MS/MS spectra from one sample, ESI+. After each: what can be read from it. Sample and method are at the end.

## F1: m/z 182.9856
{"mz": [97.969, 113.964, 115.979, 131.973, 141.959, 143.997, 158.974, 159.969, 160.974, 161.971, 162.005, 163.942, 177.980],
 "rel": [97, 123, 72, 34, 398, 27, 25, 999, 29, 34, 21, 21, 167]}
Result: Reads as inorganic or metal-containing ion. Elutes at 0.3 min.

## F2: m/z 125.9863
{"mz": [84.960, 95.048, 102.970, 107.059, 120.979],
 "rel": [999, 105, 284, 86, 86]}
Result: Reads as inorganic or metal-containing ion. Elutes at 0.3 min.

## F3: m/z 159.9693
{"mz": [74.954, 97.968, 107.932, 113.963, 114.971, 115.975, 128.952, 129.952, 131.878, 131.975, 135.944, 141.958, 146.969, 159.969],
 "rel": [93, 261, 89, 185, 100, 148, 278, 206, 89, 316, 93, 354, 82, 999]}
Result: Reads as inorganic or metal-containing ion. This scan alone may not settle the call. Elutes at 0.3 min.

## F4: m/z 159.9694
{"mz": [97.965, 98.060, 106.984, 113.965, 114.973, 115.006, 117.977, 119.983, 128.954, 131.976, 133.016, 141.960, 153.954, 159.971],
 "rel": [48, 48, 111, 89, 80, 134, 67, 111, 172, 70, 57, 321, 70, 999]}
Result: Reads as inorganic or metal-containing ion. This scan alone may not settle the call. Elutes at 0.3 min.

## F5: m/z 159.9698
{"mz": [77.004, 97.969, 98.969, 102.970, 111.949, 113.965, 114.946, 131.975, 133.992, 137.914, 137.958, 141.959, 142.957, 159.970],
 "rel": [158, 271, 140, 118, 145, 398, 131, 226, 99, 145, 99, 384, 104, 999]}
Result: Ion formula probably C4H2NO4S+. Elutes at 0.3 min.

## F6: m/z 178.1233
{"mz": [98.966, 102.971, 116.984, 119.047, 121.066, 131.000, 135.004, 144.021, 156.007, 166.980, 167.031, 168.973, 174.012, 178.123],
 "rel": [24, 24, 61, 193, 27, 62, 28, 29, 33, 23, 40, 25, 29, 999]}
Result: Composition C11H16NO+; not identified further. This scan alone may not settle the call. Elutes at 0.3 min.

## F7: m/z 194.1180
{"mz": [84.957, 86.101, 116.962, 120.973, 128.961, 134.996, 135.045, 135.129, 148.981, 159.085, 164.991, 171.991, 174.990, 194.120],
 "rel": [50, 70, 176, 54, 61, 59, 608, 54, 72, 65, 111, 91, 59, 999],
 "assignment": ["", "", "", "", "", "", "C8H7O2+", "", "", "", "", "", "", "C11H16NO2+ (precursor)"]}
Result: Ion formula probably C11H16NO2+. This scan alone may not settle the call. Elutes at 0.3 min.

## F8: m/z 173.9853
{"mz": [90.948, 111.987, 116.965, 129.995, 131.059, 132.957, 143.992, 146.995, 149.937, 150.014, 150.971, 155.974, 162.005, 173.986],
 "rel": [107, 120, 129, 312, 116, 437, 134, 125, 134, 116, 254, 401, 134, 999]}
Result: Reads as inorganic or metal-containing ion. This scan alone may not settle the call. Elutes at 0.3 min.

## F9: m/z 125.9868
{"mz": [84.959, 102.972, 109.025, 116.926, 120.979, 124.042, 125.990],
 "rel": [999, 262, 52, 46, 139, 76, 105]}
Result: Likely calcium adduct ion: CaC3H4NO2+. Elutes at 0.4 min.

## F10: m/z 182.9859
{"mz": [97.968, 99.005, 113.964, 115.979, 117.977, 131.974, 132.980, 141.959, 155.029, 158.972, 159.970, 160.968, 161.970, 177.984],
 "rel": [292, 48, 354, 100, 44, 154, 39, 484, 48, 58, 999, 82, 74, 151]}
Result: Reads as inorganic or metal-containing ion. Elutes at 0.4 min.

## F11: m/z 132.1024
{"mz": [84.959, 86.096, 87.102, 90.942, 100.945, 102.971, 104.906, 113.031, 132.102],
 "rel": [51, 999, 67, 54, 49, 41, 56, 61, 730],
 "assignment": ["", "C5H12N+", "", "", "", "", "", "", "C6H14NO2+ (precursor)"]}
Result: Tentatively Leucine, CC(C)CC(N)C(=O)O or a related isomer (C6H13NO2, [M+H]+). Likely class: Carboxylic acids and derivatives. Elutes at 0.4 min.
Structure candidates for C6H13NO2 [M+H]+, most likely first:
0.60 Leucine, CC(C)CC(N)C(=O)O
0.07 Isoleucine, CCC(C)C(N)C(=O)O
0.33 other

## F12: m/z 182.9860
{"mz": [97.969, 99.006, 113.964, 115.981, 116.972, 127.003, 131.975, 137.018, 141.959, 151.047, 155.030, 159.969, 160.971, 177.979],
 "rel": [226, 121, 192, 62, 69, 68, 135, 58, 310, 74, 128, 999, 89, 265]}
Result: Reads as inorganic or metal-containing ion. Elutes at 0.4 min.

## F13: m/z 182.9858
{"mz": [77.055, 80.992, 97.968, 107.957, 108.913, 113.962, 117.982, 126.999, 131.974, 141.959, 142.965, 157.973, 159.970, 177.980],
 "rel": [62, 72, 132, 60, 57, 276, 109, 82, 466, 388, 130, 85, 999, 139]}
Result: Reads as inorganic or metal-containing ion. Elutes at 0.4 min.

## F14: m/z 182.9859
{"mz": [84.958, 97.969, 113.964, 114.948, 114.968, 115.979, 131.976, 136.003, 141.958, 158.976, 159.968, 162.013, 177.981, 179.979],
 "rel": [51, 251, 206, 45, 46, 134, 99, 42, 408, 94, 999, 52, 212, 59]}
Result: Reads as inorganic or metal-containing ion. Elutes at 0.5 min.

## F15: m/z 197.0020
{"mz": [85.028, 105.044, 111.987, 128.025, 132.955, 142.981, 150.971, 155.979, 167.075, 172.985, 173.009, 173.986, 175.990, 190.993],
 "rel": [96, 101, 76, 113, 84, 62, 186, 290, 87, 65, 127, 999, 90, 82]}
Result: Reads as inorganic or metal-containing ion. Elutes at 0.5 min.

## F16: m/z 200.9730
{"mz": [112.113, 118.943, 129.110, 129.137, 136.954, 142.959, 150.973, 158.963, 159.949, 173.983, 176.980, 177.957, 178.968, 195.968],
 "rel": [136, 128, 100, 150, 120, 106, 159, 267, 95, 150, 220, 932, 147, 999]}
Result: Neutral losses: C2H2O to 158.963. Elutes at 0.6 min.

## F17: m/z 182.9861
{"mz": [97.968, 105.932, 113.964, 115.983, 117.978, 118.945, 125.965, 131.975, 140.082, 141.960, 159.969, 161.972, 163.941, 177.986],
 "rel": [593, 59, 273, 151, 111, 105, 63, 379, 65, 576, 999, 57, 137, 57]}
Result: Reads as inorganic or metal-containing ion. Elutes at 0.6 min.

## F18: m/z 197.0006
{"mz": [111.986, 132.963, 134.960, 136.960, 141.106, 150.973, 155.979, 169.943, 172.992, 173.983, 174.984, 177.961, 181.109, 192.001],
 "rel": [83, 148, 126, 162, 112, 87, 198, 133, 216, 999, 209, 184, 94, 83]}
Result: Reads as inorganic or metal-containing ion. This scan alone may not settle the call. Elutes at 0.6 min.

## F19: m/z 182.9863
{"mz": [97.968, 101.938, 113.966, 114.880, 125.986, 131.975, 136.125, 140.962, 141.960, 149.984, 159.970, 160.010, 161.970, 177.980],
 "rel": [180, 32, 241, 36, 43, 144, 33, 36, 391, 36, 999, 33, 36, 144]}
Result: Reads as inorganic or metal-containing ion. Elutes at 0.6 min.

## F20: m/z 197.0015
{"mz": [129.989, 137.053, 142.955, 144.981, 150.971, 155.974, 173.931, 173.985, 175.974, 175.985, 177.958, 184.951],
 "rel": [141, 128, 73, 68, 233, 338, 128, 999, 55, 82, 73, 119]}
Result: Reads as inorganic or metal-containing ion. Elutes at 0.6 min.

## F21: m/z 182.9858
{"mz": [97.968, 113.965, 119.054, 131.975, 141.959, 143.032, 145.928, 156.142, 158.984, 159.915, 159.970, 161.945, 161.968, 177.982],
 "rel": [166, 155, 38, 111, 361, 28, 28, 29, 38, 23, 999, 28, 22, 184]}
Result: Reads as inorganic or metal-containing ion. Elutes at 0.8 min.

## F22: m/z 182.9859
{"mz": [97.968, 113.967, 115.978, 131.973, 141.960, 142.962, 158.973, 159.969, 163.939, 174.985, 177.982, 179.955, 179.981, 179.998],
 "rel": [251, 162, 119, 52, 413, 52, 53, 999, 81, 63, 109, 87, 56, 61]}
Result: Reads as inorganic or metal-containing ion. Elutes at 0.9 min.

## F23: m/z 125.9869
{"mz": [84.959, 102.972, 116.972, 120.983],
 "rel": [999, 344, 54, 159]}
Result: Likely calcium adduct ion: CaC3H4NO2+. Elutes at 0.9 min.

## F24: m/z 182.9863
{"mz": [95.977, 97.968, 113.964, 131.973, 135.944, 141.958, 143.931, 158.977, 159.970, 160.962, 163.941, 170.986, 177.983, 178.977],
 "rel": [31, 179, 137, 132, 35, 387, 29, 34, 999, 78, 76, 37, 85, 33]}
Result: Reads as inorganic or metal-containing ion. Elutes at 0.9 min.

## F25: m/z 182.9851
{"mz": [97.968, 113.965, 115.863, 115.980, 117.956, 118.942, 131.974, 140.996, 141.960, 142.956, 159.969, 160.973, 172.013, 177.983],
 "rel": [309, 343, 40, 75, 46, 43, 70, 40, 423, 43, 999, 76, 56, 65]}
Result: Reads as inorganic or metal-containing ion. Elutes at 0.9 min.

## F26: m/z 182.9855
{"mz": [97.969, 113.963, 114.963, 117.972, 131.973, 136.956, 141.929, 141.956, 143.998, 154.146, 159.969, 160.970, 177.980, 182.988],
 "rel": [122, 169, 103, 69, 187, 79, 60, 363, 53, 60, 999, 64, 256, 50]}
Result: Reads as inorganic or metal-containing ion. Elutes at 0.9 min.

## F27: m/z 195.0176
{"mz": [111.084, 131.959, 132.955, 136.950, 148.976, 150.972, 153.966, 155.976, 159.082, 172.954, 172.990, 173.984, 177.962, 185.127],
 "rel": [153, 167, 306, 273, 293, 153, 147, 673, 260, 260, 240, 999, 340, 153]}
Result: Reads as inorganic or metal-containing ion. This scan alone may not settle the call. Elutes at 1.0 min.

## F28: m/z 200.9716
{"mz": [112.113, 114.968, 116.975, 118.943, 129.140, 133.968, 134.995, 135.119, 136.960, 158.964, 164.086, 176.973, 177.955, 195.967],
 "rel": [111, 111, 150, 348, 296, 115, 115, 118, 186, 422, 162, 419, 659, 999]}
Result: No confident match or formula. Elutes at 1.1 min.

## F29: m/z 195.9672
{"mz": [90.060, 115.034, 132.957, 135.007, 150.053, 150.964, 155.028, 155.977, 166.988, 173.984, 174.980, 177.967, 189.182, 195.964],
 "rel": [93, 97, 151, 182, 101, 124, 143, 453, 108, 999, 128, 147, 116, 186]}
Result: Ion formula probably C5H3NNaO4S+. This ion alone may not settle the call. Much of the strong signal is not assigned to this ion. Elutes at 1.3 min.

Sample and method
Acquired on: maXis
Run type: blank
Method: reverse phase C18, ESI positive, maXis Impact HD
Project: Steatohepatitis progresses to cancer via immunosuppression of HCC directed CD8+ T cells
